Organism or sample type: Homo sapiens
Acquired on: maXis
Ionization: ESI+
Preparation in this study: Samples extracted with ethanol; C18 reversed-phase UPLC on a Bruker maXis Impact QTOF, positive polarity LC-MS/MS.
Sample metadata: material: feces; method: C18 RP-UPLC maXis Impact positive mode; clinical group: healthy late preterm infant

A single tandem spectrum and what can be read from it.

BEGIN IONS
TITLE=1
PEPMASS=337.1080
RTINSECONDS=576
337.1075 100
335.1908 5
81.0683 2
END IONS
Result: Best ion formula, uncertain: C18H18NaO5+. This scan alone may not settle the call.
